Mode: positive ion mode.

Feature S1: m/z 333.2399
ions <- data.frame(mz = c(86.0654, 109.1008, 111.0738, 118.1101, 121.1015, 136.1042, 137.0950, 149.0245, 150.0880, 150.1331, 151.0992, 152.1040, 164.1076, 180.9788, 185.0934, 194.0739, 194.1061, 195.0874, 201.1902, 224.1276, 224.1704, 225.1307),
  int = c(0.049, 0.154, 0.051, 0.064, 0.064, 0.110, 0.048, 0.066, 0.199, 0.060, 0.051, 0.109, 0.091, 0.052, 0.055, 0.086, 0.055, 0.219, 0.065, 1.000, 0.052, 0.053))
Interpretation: By mass alone: 121.1015 C9H13+, 109.1008 C8H13+. Observed at 512 s.

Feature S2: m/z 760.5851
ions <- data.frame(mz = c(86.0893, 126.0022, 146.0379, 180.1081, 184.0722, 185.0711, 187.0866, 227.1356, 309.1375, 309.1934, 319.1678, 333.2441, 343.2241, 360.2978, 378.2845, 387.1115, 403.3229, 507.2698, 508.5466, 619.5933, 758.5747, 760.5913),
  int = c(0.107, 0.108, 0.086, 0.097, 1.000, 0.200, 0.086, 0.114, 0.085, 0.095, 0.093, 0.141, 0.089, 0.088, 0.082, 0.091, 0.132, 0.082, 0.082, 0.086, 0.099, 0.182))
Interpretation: Likely formula C42H82NO8P ([M+H]+, ion C42H83NO8P+). Class: Glycerophospholipids. Observed at 562 s.
Peaks:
  m/z 760.5913 precursor
  m/z 508.5466 C34H70NO+
  m/z 184.0722 C5H15NO4P+

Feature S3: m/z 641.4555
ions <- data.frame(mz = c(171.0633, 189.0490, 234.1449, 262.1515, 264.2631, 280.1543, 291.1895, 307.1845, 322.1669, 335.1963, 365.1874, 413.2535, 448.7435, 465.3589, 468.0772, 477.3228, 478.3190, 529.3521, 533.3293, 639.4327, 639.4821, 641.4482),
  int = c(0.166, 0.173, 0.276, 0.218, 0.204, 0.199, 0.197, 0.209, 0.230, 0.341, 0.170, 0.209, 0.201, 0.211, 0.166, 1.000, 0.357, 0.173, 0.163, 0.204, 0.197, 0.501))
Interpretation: Not annotated. Observed at 599 s.

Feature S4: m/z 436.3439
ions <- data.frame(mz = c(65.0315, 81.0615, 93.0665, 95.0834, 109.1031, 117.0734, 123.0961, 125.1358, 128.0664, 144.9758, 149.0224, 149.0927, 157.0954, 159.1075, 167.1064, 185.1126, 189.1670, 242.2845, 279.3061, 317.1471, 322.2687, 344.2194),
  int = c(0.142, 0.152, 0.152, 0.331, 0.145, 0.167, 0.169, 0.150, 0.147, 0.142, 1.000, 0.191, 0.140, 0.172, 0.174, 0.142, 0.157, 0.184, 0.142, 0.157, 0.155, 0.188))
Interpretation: Best ion formula, uncertain: C26H46NO4+. Much of the strong signal is not assigned to this ion. Observed at 601 s.

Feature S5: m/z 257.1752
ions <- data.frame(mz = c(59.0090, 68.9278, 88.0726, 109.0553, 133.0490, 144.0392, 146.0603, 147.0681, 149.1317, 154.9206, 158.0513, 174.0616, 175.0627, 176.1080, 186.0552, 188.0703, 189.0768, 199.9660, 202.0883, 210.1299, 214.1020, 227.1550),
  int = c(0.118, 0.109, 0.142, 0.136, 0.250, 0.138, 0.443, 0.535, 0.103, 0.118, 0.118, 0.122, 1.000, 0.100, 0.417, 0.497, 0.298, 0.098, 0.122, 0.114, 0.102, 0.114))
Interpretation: Best ion formula, uncertain: C14H25O4+. This spectrum alone may not be enough to confirm it. Much of the strong signal is not assigned to this ion. Observed at 607 s.

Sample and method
Source: Pseudomonas aeruginosa
Acquired on: maXis
Strain: PA14
Treatment: no bicarbonate (control)
Title: Bicarbonate and Pseudomonas 3D
